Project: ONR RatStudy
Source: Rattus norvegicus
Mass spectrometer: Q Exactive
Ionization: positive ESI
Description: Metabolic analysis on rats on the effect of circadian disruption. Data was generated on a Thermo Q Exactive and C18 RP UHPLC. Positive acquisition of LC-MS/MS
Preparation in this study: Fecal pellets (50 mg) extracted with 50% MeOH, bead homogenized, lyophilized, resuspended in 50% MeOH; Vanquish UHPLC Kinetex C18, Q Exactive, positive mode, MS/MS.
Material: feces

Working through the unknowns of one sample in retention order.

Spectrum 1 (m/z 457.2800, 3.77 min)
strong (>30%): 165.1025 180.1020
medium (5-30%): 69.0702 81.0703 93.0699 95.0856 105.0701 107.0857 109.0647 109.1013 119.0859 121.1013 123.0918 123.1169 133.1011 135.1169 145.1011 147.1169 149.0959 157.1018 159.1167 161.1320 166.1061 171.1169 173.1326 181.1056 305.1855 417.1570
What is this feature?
Ion formula probably C25H37N4O4+.
Annotated peaks: m/z 305.1855 C17H25N2O3+ (C8H12N2O lost) | m/z 180.1020 C10H14NO2+ | m/z 173.1326 C13H17+ | m/z 171.1169 C13H15+ | m/z 165.1025 C9H13N2O+ | m/z 161.1320 C12H17+ | m/z 159.1167 C12H15+ | m/z 157.1018 C12H13+ | m/z 149.0959 C10H13O+ | m/z 147.1169 C11H15+ | m/z 145.1011 C11H13+ | m/z 135.1169 C10H15+ | m/z 133.1011 C10H13+ | m/z 123.1169 C9H15+ | m/z 123.0918 C7H11N2+ | m/z 121.1013 C9H13+ | m/z 119.0859 C9H11+ | m/z 109.1013 C8H13+ | m/z 109.0647 C7H9O+ | m/z 107.0857 C8H11+ | m/z 105.0701 C8H9+ | m/z 95.0856 C7H11+ | m/z 93.0699 C7H9+ | m/z 81.0703 C6H9+ | m/z 69.0702 C5H9+

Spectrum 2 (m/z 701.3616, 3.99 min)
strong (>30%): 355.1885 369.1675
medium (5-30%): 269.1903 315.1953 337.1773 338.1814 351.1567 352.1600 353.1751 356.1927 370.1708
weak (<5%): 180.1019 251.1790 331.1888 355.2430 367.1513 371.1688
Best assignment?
Ion formula probably C40H54NaO9+.
Annotated peaks: m/z 369.1675 C20H26NaO5+ | m/z 353.1751 C22H25O4+ | m/z 351.1567 C20H24NaO4+ | m/z 337.1773 C20H26NaO3+ | m/z 269.1903 C19H25O+

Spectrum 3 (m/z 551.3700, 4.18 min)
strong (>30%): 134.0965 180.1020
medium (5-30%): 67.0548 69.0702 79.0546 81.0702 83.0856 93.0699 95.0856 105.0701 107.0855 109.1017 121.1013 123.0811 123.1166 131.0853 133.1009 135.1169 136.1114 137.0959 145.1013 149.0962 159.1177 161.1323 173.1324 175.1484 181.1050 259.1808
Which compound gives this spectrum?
By mass alone: 173.1324 C13H17+, 161.1323 C12H17+, 159.1177 C12H15+, 145.1013 C11H13+, 136.1114 C9H14N+, 135.1169 C10H15+, 134.0965 C9H12N+, 133.1009 C10H13+, 131.0853 C10H11+, 123.1166 C9H15+, 123.0811 C8H11O+, 121.1013 C9H13+, 109.1017 C8H13+, 107.0855 C8H11+, 105.0701 C8H9+, 95.0856 C7H11+, 93.0699 C7H9+, 83.0856 C6H11+, 81.0702 C6H9+, 79.0546 C6H7+, 69.0702 C5H9+, 67.0548 C5H7+. Ranked ion formulas (unconfirmed): C30H51N2O7+ (97% of fragment height).

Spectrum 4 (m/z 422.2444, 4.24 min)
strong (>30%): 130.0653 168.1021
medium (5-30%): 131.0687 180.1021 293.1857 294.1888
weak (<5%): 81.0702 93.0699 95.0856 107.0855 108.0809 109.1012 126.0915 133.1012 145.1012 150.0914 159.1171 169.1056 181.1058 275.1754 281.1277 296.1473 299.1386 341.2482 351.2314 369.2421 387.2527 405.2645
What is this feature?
C25H32N3O3+; most likely C25H31N3O3 as [M+H]+. No structure assigned.
Annotated peaks: m/z 299.1386 C17H19N2O3+ (C8H13N lost) | m/z 293.1857 C16H25N2O3+ (C9H7N lost) | m/z 180.1021 C10H14NO2+ | m/z 168.1021 C9H14NO2+ | m/z 130.0653 C9H8N+ | m/z 108.0809 C7H10N+

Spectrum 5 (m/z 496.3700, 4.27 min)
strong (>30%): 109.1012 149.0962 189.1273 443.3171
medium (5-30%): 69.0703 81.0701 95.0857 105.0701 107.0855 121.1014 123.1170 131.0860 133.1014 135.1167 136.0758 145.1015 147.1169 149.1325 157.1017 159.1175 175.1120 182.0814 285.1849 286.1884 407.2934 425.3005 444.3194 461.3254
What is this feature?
By mass alone: 159.1175 C12H15+, 157.1017 C12H13+, 149.1325 C11H17+, 147.1169 C11H15+, 145.1015 C11H13+, 135.1167 C10H15+, 133.1014 C10H13+, 131.0860 C10H11+, 123.1170 C9H15+, 121.1014 C9H13+, 109.1012 C8H13+, 107.0855 C8H11+, 105.0701 C8H9+, 95.0857 C7H11+, 81.0701 C6H9+, 69.0703 C5H9+.

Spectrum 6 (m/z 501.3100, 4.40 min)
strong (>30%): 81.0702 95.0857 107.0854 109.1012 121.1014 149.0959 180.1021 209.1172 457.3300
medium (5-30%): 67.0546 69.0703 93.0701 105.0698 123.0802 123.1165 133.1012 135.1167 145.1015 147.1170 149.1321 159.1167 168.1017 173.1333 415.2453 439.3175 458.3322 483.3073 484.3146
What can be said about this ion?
By mass alone: 173.1333 C13H17+, 159.1167 C12H15+, 149.1321 C11H17+, 147.1170 C11H15+, 145.1015 C11H13+, 135.1167 C10H15+, 133.1012 C10H13+, 123.1165 C9H15+, 121.1014 C9H13+, 109.1012 C8H13+, 107.0854 C8H11+, 105.0698 C8H9+, 95.0857 C7H11+, 93.0701 C7H9+, 81.0702 C6H9+, 69.0703 C5H9+, 67.0546 C5H7+.

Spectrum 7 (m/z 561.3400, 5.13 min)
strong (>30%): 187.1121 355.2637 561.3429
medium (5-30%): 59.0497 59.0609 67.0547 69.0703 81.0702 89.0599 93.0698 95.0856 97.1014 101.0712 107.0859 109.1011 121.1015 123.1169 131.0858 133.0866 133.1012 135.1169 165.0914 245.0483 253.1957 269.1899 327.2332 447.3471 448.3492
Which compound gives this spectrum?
By mass alone: 135.1169 C10H15+, 133.1012 C10H13+, 133.0866 C6H13O3+, 131.0858 C10H11+, 123.1169 C9H15+, 121.1015 C9H13+, 109.1011 C8H13+, 107.0859 C8H11+, 101.0712 C4H9N2O+, 97.1014 C7H13+, 95.0856 C7H11+, 93.0698 C7H9+, 89.0599 C4H9O2+, 81.0702 C6H9+, 69.0703 C5H9+, 67.0547 C5H7+, 59.0609 C2H7N2+, 59.0497 C3H7O+. Ranked ion formulas (unconfirmed): C32H49O8+ (95% of fragment height); C30H50NaO8+ (95% of fragment height). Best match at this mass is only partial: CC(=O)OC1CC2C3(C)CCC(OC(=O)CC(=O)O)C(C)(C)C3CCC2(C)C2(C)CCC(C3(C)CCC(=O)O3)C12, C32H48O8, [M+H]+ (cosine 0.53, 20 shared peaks).

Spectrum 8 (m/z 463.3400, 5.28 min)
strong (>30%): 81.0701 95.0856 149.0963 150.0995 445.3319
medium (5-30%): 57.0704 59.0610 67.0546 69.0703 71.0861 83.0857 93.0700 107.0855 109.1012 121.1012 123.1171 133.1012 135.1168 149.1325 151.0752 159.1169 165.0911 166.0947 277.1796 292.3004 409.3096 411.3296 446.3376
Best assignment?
Ion formula probably C28H47O5+.
Annotated peaks: m/z 445.3319 C28H45O4+ (H2O lost) | m/z 409.3096 C28H41O2+ (3 H2O lost) | m/z 277.1796 C17H25O3+ (C11H22O2 lost) | m/z 165.0911 C10H13O2+ | m/z 159.1169 C12H15+ | m/z 151.0752 C9H11O2+ | m/z 149.1325 C11H17+ | m/z 149.0963 C10H13O+ | m/z 135.1168 C10H15+ | m/z 133.1012 C10H13+ | m/z 123.1171 C9H15+ | m/z 121.1012 C9H13+ | m/z 109.1012 C8H13+ | m/z 107.0855 C8H11+ | m/z 95.0856 C7H11+ | m/z 93.0700 C7H9+ | m/z 83.0857 C6H11+ | m/z 81.0701 C6H9+ | m/z 71.0861 C5H11+ | m/z 69.0703 C5H9+ | m/z 67.0546 C5H7+ | m/z 57.0704 C4H9+

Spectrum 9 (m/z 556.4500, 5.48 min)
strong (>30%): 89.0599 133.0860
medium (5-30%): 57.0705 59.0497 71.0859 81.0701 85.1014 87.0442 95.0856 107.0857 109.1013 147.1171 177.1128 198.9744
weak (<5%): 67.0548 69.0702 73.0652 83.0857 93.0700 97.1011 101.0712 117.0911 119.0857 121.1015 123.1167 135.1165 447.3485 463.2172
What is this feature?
By mass alone: 147.1171 C11H15+, 109.1013 C8H13+, 107.0857 C8H11+, 95.0856 C7H11+, 89.0599 C4H9O2+, 87.0442 C4H7O2+, 85.1014 C6H13+, 81.0701 C6H9+, 71.0859 C5H11+, 59.0497 C3H7O+, 57.0705 C4H9+.

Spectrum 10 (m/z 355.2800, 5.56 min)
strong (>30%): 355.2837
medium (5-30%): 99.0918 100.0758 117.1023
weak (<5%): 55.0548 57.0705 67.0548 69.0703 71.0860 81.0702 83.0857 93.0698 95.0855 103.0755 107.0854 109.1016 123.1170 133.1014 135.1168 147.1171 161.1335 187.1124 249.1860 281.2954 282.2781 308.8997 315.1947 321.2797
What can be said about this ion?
Ion formula probably C19H40NaO4+. Another ion of the same compound would help confirm this.

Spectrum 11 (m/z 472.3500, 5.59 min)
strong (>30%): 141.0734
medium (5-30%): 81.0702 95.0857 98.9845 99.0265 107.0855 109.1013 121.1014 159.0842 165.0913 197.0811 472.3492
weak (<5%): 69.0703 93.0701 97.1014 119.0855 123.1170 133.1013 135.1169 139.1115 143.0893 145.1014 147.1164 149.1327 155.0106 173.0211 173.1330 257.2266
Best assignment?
Ion formula probably C30H47O4+. The selected precursor is its M+1 isotope peak.

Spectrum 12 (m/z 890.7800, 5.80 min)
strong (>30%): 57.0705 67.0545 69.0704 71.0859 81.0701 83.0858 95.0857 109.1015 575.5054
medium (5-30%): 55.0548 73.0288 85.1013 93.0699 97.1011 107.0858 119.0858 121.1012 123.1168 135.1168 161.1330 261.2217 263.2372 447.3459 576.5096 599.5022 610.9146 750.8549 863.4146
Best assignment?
C55H104NO7+; most likely C55H100O7 as [M+NH4]+. No structure assigned. Likely class: Glycerolipids.
Annotated peaks: m/z 575.5054 C37H67O4+ | m/z 447.3459 C28H47O4+ | m/z 263.2372 C18H31O+ | m/z 261.2217 C18H29O+ | m/z 161.1330 C12H17+ | m/z 135.1168 C10H15+ | m/z 123.1168 C9H15+ | m/z 121.1012 C9H13+ | m/z 119.0858 C9H11+ | m/z 109.1015 C8H13+ | m/z 107.0858 C8H11+ | m/z 97.1011 C7H13+ | m/z 95.0857 C7H11+ | m/z 93.0699 C7H9+ | m/z 85.1013 C6H13+ | m/z 83.0858 C6H11+ | m/z 81.0701 C6H9+ | m/z 73.0288 C3H5O2+ | m/z 71.0859 C5H11+ | m/z 69.0704 C5H9+ | m/z 67.0545 C5H7+ | m/z 57.0705 C4H9+ | m/z 55.0548 C4H7+

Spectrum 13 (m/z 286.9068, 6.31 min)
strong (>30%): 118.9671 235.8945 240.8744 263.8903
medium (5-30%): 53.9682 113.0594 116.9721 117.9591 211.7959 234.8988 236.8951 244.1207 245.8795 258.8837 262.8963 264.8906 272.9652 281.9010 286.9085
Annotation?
Reads as inorganic or metal-containing ion.

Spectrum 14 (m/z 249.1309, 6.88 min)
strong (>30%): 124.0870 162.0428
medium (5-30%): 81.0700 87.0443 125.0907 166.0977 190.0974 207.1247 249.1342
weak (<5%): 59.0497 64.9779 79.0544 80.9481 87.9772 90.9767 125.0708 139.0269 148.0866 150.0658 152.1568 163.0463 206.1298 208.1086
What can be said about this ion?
By mass alone: 81.0700 C6H9+.

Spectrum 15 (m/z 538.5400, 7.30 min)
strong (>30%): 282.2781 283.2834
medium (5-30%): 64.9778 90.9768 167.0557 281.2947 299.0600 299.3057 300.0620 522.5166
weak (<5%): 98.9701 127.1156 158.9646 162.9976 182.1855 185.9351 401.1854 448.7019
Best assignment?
Tentatively N-[2-(hexadecanoylamino)ethyl]hexadecanamide, CCCCCCCCCCCCCCCC(=O)NCCNC(=O)CCCCCCCCCCCCCCC or a related isomer (C34H68N2O2, [M+H]+). Likely class: Fatty Acyls. The selected precursor is its M+1 isotope peak.
